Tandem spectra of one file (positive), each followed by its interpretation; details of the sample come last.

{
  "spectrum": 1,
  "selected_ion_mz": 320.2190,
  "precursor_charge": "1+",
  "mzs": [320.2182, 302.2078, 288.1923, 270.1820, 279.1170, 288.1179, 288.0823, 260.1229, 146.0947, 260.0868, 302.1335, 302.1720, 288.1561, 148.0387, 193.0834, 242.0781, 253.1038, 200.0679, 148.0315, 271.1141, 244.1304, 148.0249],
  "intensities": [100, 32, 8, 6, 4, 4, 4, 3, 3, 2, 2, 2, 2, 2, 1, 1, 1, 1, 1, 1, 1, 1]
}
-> Ion C19H30NO3+, likely [M+H]+ of C19H29NO3; structure open. This scan alone may not settle the call. RT = 325 s.
Structure candidates for C19H29NO3 [M+H]+, most likely first: 19% Dihydrotetrabenazine, COc1cc2c(cc1OC)C1CC(O)C(CC(C)C)CN1CC2 | 6% COc1cc2c(cc1CO)C1CC(O)C(CC(C)C)CN1CC2 | 3% CC(C)CC1CN2CCc3cc(CO)c(CO)cc3C2CC1O | 72% something else
Fragment ions: 146.0947 C10H12N+ | 193.0834 C11H13O3+ | 270.1820 C18H24NO+ | 288.1923 C18H26NO2+ | 302.2078 C19H28NO2+ | 320.2182 precursor

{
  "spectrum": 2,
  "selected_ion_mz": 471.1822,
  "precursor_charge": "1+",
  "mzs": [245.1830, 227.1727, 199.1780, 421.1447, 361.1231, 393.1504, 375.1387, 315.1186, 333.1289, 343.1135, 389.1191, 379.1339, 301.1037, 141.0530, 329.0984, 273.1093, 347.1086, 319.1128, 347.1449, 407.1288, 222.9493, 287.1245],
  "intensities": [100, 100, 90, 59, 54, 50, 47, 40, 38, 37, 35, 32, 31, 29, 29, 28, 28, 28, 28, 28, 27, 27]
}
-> Ion formula probably C22H31O11+. Another ion of the same compound would help confirm this. RT = 333 s

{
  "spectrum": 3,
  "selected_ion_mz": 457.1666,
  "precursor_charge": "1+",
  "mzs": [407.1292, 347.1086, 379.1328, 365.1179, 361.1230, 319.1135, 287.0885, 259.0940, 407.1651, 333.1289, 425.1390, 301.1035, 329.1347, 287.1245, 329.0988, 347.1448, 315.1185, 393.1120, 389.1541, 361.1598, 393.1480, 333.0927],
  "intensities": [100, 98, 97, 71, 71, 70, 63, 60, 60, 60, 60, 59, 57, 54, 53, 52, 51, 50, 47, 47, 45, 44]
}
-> Ion C21H29O11+, likely [M+H]+ of C21H28O11; structure open. RT = 333 s.
Fragment ions: 259.0940 C15H15O4+ | 287.1245 C17H19O4+ | 315.1185 C18H19O5+ | 319.1135 C17H19O6+ | 329.0988 C18H17O6+ | 329.1347 C19H21O5+ | 333.1289 C18H21O6+ | 347.1086 C18H19O7+ | 347.1448 C19H23O6+ | 361.1230 C19H21O7+ | 361.1598 C20H25O6+ | 365.1179 C18H21O8+ | 407.1292 C20H23O9+ | 425.1390 C20H25O10+

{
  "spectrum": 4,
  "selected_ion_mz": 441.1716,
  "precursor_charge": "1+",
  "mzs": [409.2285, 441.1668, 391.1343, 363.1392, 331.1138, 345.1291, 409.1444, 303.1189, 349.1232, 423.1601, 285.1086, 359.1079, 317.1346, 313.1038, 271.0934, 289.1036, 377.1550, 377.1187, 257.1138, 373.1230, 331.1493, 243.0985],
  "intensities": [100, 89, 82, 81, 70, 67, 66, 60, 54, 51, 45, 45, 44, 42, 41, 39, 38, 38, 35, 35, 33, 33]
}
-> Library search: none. Formula: undetermined. Neutral losses: H2O to 423.1601, CH4O to 409.1444, CH2O2 + H2O to 377.1550. RT = 335 s

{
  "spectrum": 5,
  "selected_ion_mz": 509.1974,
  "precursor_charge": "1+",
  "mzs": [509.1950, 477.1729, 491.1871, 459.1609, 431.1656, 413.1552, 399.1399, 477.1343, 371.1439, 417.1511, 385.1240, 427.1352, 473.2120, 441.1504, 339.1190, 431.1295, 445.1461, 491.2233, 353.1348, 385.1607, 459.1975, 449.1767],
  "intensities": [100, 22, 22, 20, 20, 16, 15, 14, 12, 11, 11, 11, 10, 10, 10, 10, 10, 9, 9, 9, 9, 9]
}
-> Ion formula probably C25H33O11+. RT = 343 s.
Fragment ions: 371.1439 C21H23O6+ | 385.1607 C22H25O6+ | 399.1399 C22H23O7+ | 413.1552 C23H25O7+ | 431.1295 C22H23O9+ | 431.1656 C23H27O8+ | 441.1504 C24H25O8+ | 449.1767 C23H29O9+ | 459.1609 C24H27O9+ | 509.1950 precursor

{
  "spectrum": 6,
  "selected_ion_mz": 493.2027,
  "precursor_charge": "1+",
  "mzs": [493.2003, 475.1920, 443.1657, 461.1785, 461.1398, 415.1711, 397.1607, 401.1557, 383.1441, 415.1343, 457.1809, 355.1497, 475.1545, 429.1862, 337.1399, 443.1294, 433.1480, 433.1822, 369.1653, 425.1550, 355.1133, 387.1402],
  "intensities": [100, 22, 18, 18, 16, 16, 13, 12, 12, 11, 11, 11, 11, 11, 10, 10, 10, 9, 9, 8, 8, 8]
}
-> Ion formula probably C25H33O10+. RT = 351 s.
Fragment ions: 355.1497 C21H23O5+ | 369.1653 C22H25O5+ | 383.1441 C22H23O6+ | 387.1402 C21H23O7+ | 397.1607 C23H25O6+ | 401.1557 C22H25O7+ | 415.1343 C22H23O8+ | 415.1711 C23H27O7+ | 425.1550 C24H25O7+ | 429.1862 C24H29O7+ | 443.1657 C24H27O8+ | 457.1809 C25H29O8+ | 475.1920 C25H31O9+ | 493.2003 precursor

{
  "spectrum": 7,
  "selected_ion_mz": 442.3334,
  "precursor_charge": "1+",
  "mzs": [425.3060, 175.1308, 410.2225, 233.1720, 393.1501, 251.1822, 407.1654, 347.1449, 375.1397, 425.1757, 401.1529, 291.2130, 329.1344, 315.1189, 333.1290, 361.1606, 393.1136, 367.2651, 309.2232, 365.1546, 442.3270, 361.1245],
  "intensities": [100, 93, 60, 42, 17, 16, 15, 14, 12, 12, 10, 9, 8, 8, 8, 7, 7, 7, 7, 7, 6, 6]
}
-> Ion C21H48NO8+, likely [M+NH4]+ of C21H44O8; structure open. RT = 360 s.
Fragment ions: 175.1308 C9H19O3+ | 233.1720 C12H25O4+ | 251.1822 C12H27O5+ | 309.2232 C15H33O6+ | 367.2651 C18H39O7+ | 425.3060 C21H45O8+ | 442.3270 precursor

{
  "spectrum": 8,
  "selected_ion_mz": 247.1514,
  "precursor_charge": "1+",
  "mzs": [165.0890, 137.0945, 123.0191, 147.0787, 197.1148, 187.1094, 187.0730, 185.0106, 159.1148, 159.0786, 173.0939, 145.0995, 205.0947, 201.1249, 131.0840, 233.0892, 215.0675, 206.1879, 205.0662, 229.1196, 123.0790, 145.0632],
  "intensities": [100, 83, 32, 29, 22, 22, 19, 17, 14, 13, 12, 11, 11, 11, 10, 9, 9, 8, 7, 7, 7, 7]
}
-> Ion C12H23O5+, likely [M+H]+ of C12H22O5; structure open. RT = 368 s.
Fragment ions: 123.0790 C8H11O+ | 131.0840 C10H11+ | 137.0945 C9H13O+ | 145.0632 C10H9O+ | 145.0995 C11H13+ | 147.0787 C10H11O+ | 159.0786 C11H11O+ | 165.0890 C10H13O2+ | 197.1148 C11H17O3+

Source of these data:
MS platform: Orbitrap Fusion
Preparation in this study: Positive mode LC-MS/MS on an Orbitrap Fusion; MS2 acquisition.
Sample: method: positive mode, MS2, Orbitrap Fusion
Title: DOM Interlab-LCMS 2021 - lab20
Tags: Marine DOM, algal extracts, interlab study
